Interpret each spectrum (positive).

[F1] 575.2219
201.023, 15 C4H9O9+
209.050, 18
233.077, 22 C11H14NaO4+
243.101, 16
261.073, 13
261.108, 42 C13H18NaO4+
262.110, 39
263.118, 13
337.075, 34 C19H13O6+
337.107, 77
338.121, 32
349.152, 20 C15H25O9+
365.133, 100 C20H22NaO5+
366.093, 18
366.139, 42
367.077, 13 C18H16NaO7+
387.033, 11
473.972, 14
Result: Ion formula probably C31H36NaO9+. This scan alone may not settle the call. RT 7.1 min.

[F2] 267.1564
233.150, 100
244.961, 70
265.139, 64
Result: Ion formula probably C15H23O4+. This scan alone may not settle the call. RT 7.5 min.

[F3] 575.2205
177.973, 12
233.052, 9
235.100, 12
261.086, 39
261.118, 20
262.119, 27
263.118, 13
337.024, 11
337.070, 42
337.107, 61
338.120, 12
365.113, 66 C23H18NaO3+
365.137, 100
366.066, 9
366.137, 29
416.965, 11
455.199, 11
535.972, 10
Result: C31H36NaO9+; most likely C31H36O9 as [M+Na]+. No structure assigned. This scan alone may not settle the call. RT 7.7 min.

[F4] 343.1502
104.995, 10
105.035, 30 C7H5O+
106.040, 18
163.035, 7
163.076, 100 C10H11O2+ (loss of C10H12O3)
164.075, 15
Result: Tentatively Di(propylene glycol) dibenzoate, CC(COCC(C)OC(=O)c1ccccc1)OC(=O)c1ccccc1 (C20H22O5, [M+H]+). This scan alone may not settle the call. RT 8.0 min.
Structure candidates for C20H22O5 [M+H]+, most likely first: Di(propylene glycol) dibenzoate, CC(COCC(C)OC(=O)c1ccccc1)OC(=O)c1ccccc1 0.55; 2-(2-benzoyloxypropoxy)propyl benzoate, CC(COC(=O)c1ccccc1)OCC(C)OC(=O)c1ccccc1 0.06; 3-(3-benzoyloxypropoxy)propyl benzoate, O=C(OCCCOCCCOC(=O)c1ccccc1)c1ccccc1 0.04; none of these 0.35

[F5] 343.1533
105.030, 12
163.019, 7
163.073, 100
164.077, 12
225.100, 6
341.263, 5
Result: Composition C20H23O5+; not identified further. This scan alone may not settle the call. Much of the strong signal is not assigned to this ion. RT 8.0 min.

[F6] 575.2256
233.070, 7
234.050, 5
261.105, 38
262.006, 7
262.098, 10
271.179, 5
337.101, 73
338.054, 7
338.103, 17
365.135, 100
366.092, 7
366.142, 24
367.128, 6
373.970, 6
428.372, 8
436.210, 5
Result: C31H36NaO9+; most likely C31H36O9 as [M+Na]+. No structure assigned. RT 8.2 min.

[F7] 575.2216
233.073, 16
239.068, 5
260.098, 6
261.106, 41
262.116, 11
337.044, 8
337.102, 59 C18H18NaO5+
338.098, 13
339.070, 6
349.169, 8
365.069, 7 C20H13O7+
365.138, 100
366.130, 22
380.103, 5
435.291, 6
481.254, 7
572.319, 6
573.535, 6
Result: C31H36NaO9+; most likely C31H36O9 as [M+Na]+. No structure assigned. RT 8.2 min.

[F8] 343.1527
105.034, 31 C7H5O+
163.034, 10
163.075, 100 C10H11O2+ (loss of C10H12O3)
163.138, 4
164.087, 13
188.984, 7
Result: Tentatively Di(propylene glycol) dibenzoate, CC(COCC(C)OC(=O)c1ccccc1)OC(=O)c1ccccc1 (C20H22O5, [M+H]+). RT 8.5 min.
Structure candidates for C20H22O5 [M+H]+, most likely first: Di(propylene glycol) dibenzoate, CC(COCC(C)OC(=O)c1ccccc1)OC(=O)c1ccccc1 0.59; 2-(2-benzoyloxypropoxy)propyl benzoate, CC(COC(=O)c1ccccc1)OCC(C)OC(=O)c1ccccc1 0.11; 3-(3-benzoyloxypropoxy)propyl benzoate, O=C(OCCCOCCCOC(=O)c1ccccc1)c1ccccc1 0.10; 2-(1-benzoyloxypropan-2-yloxy)propyl benzoate, CC(COC(=O)c1ccccc1)OC(C)COC(=O)c1ccccc1 0.09; none of these 0.11

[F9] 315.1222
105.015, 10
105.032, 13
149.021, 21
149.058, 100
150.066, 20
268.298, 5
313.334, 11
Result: Composition C18H19O5+; not identified further. This scan alone may not settle the call. Much of the strong signal is not assigned to this ion. RT 8.6 min.

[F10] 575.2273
177.080, 11
233.079, 8
245.091, 7 C16H14NaO+
247.212, 10
253.138, 13 C12H22NaO4+
259.096, 9
261.112, 62
262.124, 8
337.069, 23
337.104, 82
337.150, 6
338.107, 21
339.097, 7 C21H16NaO3+
365.136, 100
366.137, 16
392.958, 11
Result: C31H36NaO9+; most likely C31H36O9 as [M+Na]+. No structure assigned. RT 8.8 min.

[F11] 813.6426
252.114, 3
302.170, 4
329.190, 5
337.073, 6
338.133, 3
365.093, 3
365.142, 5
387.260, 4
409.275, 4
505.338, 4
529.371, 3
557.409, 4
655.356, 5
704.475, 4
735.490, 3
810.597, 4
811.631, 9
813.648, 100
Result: Ion formula probably C42H89N2O12+. Another ion of the same compound would help confirm this. RT 9.0 min.

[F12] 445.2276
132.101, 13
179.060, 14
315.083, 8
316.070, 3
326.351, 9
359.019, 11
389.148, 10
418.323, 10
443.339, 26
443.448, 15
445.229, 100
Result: Ion formula probably C20H39NaO7P+. This scan alone may not settle the call. RT 9.0 min.

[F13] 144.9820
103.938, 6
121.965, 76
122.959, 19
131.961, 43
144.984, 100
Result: Composition C5H2N2NaS+; not identified further. This scan alone may not settle the call. Much of the strong signal is not assigned to this ion. RT 9.1 min.

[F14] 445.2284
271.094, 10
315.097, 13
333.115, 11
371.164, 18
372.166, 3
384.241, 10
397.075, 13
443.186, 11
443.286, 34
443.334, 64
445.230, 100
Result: Ion formula probably C20H39NaO7P+. This scan alone may not settle the call. RT 9.1 min.

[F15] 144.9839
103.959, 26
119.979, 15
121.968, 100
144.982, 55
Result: Composition C5H2N2NaS+; not identified further. This scan alone may not settle the call. Much of the strong signal is not assigned to this ion. RT 9.2 min.

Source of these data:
Mass spectrometer: maXis
Method: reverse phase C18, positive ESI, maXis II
Run type: pooled QC
Project: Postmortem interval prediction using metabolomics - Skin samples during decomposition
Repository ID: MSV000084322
